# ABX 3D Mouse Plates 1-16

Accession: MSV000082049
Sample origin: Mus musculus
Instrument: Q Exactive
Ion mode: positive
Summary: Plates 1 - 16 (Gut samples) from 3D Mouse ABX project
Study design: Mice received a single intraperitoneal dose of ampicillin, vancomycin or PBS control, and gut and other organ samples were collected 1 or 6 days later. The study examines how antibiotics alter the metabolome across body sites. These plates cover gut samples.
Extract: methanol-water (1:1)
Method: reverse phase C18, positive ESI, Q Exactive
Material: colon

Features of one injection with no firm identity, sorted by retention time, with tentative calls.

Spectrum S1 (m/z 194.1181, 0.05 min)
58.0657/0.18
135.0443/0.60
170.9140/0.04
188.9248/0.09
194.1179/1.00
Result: [M]+ of C11H16NO2; best candidate, uncertain: (4-carboxyphenyl)methyl-trimethylazanium, C[N+](C)(C)Cc1ccc(C(=O)O)cc1.
Peak assignments: 194.1179 precursor; 135.0443 C8H7O2+ (loss of C3H9N); 58.0657 C3H8N+
Ranked candidates for C11H16NO2 [M]+: (4-carboxyphenyl)methyl-trimethylazanium, C[N+](C)(C)Cc1ccc(C(=O)O)cc1 0.57; (3-carboxyphenyl)methyl-trimethylazanium, C[N+](C)(C)Cc1cccc(C(=O)O)c1 0.06; something else 0.37

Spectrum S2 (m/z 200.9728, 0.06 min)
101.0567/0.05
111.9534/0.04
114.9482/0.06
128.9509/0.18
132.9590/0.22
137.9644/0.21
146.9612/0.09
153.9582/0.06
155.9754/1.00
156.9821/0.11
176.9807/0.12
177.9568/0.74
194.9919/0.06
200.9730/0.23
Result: Likely inorganic or metal-containing ion.

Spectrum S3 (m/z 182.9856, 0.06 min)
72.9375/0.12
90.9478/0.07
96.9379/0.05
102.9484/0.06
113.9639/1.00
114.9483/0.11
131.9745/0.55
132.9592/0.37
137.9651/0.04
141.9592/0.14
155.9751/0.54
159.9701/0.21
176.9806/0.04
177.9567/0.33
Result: Likely inorganic or metal-containing ion.

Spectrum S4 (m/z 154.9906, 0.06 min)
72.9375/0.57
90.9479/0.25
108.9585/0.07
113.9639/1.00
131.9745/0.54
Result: Likely inorganic or metal-containing ion.

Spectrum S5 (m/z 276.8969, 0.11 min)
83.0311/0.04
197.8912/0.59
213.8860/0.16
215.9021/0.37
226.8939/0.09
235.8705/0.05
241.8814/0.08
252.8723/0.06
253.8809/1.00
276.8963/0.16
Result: Likely inorganic or metal-containing ion.

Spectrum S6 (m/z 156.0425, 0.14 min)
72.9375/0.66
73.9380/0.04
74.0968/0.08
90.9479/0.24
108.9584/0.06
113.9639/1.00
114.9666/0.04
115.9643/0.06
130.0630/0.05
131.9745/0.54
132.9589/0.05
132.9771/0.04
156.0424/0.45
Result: Likely inorganic or metal-containing ion. A better scan would help confirm this.

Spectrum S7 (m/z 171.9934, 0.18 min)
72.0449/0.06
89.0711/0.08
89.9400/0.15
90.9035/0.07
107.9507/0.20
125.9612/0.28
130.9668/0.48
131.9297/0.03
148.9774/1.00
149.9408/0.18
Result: Likely inorganic or metal-containing ion.

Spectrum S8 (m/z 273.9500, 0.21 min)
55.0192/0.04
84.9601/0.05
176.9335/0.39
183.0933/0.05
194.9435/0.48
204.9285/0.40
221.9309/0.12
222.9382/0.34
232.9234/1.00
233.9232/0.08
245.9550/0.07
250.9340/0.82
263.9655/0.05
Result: Likely inorganic or metal-containing ion.

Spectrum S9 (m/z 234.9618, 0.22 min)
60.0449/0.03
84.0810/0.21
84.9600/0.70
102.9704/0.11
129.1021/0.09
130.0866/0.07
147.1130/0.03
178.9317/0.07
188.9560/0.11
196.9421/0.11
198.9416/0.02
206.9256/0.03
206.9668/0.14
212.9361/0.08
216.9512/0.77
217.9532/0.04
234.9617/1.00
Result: Likely inorganic or metal-containing ion. A better scan would help confirm this.

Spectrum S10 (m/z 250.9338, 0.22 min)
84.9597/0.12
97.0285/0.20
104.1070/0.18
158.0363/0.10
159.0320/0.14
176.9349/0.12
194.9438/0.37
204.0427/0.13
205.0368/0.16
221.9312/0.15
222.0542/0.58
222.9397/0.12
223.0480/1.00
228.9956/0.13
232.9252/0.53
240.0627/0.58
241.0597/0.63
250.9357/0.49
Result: Likely inorganic or metal-containing ion. A better scan would help confirm this.

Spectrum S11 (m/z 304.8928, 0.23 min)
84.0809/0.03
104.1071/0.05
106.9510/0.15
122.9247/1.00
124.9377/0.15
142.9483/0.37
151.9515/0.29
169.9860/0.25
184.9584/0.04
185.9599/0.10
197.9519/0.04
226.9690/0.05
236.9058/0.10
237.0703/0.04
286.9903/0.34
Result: Likely inorganic or metal-containing ion.

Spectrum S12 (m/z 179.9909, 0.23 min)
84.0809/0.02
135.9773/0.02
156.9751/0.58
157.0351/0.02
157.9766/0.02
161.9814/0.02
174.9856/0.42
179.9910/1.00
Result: Likely inorganic or metal-containing ion.

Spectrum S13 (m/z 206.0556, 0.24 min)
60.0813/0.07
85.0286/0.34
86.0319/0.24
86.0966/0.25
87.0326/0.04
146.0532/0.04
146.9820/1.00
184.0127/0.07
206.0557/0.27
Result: [M+Na]+ of C5H14NO4P; best candidate, uncertain: Phosphocholine, C[N+](C)(C)CCOP(=O)([O-])O.
Peak assignments: 206.0557 precursor; 146.9820 C2H5NaO4P+ (loss of C3H9N); 86.0966 C5H12N+; 60.0813 C3H10N+
Ranked candidates for C5H14NO4P [M+Na]+: Phosphocholine, C[N+](C)(C)CCOP(=O)([O-])O 0.67; something else 0.33

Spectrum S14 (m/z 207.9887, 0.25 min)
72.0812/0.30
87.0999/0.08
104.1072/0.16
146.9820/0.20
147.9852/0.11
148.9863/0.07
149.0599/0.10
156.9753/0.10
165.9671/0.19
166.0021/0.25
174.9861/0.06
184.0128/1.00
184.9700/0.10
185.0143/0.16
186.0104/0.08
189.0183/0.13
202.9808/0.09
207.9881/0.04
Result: Likely inorganic or metal-containing ion. A better scan would help confirm this.

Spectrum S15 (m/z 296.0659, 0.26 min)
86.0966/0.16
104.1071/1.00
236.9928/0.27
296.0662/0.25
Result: Likely Glycero-3-phosphocholine, C[N+](C)(C)CCOP(=O)([O-])OCC(O)CO (C8H20NO6P, [M+K]+).
Peak assignments: 296.0662 precursor; 236.9928 C5H11KO6P+ (*CCOP(=O)([O-])OCC(O)CO); 104.1071 C5H14NO+ choline; 86.0966 C5H12N+
Ranked candidates for C8H20NO6P [M+K]+: Glycero-3-phosphocholine, C[N+](C)(C)CCOP(=O)([O-])OCC(O)CO 0.87; something else 0.13

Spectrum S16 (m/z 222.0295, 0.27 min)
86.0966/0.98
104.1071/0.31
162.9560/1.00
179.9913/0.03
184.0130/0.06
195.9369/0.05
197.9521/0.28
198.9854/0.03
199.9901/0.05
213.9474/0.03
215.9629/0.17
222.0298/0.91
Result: [M+K]+ of C5H14NO4P; best candidate, uncertain: Phosphocholine, C[N+](C)(C)CCOP(=O)([O-])O. Class: Organic phosphoric acids and derivatives.
Peak assignments: 222.0298 precursor; 162.9560 C2H5KO4P+ (loss of C3H9N); 104.1071 C5H14NO+; 86.0966 C5H12N+
Ranked candidates for C5H14NO4P [M+K]+: Phosphocholine, C[N+](C)(C)CCOP(=O)([O-])O 0.63; something else 0.37

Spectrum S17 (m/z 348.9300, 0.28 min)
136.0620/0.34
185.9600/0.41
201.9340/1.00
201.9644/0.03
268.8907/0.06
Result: Likely inorganic or metal-containing ion.

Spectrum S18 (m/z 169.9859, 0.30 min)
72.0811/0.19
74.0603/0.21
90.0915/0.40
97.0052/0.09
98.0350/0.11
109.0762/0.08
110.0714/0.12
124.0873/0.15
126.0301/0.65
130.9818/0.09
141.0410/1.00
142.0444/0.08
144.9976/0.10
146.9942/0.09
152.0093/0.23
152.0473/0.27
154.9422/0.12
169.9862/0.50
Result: No formula scored well. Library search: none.

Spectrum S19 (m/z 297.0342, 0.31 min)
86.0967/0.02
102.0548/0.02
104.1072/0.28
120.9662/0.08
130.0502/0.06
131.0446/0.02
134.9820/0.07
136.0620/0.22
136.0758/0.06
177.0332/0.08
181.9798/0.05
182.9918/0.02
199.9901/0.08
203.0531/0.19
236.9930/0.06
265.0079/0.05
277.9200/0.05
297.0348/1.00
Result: Ion formula probably C7H15NaO9P+. This ion alone may not settle the call.

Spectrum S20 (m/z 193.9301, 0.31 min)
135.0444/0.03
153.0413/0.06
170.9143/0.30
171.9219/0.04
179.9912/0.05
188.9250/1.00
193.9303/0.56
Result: Likely inorganic or metal-containing ion.

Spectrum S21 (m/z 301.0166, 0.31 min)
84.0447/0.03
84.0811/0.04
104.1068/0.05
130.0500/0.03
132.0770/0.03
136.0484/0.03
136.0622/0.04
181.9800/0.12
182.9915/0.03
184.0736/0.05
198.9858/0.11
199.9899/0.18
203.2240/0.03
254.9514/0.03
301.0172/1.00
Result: Low-mass fragments fit 84.0811 C5H10N+, 84.0447 C4H6NO+. Commonly read as 84.0811 (lysine or pipecolate immonium), 84.0447 (glutamate or glutamine fragment), though other structures fit. No formula scored well. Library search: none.

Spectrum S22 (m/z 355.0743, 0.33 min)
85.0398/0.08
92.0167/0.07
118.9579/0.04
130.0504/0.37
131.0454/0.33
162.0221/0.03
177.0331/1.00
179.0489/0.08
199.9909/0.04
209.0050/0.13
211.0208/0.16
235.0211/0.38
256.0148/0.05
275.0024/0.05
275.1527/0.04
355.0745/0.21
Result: [M+H]+ of C10H18N4O6S2; probably Cys-Gly disulfide, NC(CSSCC(N)C(=O)NCC(=O)O)C(=O)NCC(=O)O or a near isomer. Class: Carboxylic acids and derivatives.
Peak assignments: 355.0745 precursor; 235.0211 C7H11N2O3S2+; 211.0208 C5H11N2O3S2+; 209.0050 C5H9N2O3S2+; 179.0489 C5H11N2O3S+; 177.0331 C5H9N2O3S+; 131.0454 C4H7N2O3+; 130.0504 C5H8NO3+; 92.0167 C2H6NOS+; 85.0398 C3H5N2O+
Ranked candidates for C10H18N4O6S2 [M+H]+: Cys-Gly disulfide, NC(CSSCC(N)C(=O)NCC(=O)O)C(=O)NCC(=O)O 0.72; something else 0.28

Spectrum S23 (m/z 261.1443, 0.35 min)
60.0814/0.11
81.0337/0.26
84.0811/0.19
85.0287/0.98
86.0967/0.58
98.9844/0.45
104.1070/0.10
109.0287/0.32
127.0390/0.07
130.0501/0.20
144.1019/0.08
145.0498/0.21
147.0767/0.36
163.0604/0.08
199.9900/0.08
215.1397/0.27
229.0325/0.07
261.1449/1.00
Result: C11H21N2O5+; most likely C11H20N2O5 as [M+H]+. No structure assigned.
Peak assignments: 261.1449 precursor; 215.1397 C10H19N2O3+ (loss of CH2O2); 163.0604 C6H11O5+ (loss of C5H10N2); 147.0767 C5H11N2O3+; 145.0498 C6H9O4+; 144.1019 C7H14NO2+; 130.0501 C5H8NO3+; 127.0390 C6H7O3+; 109.0287 C6H5O2+; 104.1070 C5H14NO+; 86.0967 C5H12N+; 85.0287 C4H5O2+; 84.0811 C5H10N+; 81.0337 C5H5O+; 60.0814 C3H10N+

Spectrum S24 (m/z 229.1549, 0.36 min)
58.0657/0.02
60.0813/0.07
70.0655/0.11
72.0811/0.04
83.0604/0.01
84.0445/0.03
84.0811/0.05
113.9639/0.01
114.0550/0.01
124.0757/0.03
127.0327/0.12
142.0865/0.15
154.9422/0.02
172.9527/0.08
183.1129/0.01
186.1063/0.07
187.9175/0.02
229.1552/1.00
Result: The ion is C11H21N2O3+. A better scan would help confirm this.
Peak assignments: 229.1552 precursor; 183.1129 C9H15N2O2+ (loss of C2H6O); 142.0865 C7H12NO2+ (loss of C4H9NO); 124.0757 C7H10NO+; 114.0550 C5H8NO2+; 84.0811 C5H10N+; 84.0445 C4H6NO+; 83.0604 C4H7N2+; 72.0811 C4H10N+; 70.0655 C4H8N+; 60.0813 C3H10N+; 58.0657 C3H8N+
Ranked candidates for C11H20N2O3 [M]+: Tmap, CC(C(=O)N1CCCC1C(=O)[O-])[N+](C)(C)C 0.25; something else 0.75

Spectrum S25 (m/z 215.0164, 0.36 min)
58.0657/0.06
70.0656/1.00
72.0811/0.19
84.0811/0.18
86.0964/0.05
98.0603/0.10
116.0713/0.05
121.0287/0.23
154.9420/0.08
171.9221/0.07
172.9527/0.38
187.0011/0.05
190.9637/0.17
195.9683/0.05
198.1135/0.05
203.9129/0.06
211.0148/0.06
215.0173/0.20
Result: No formula scored well. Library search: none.
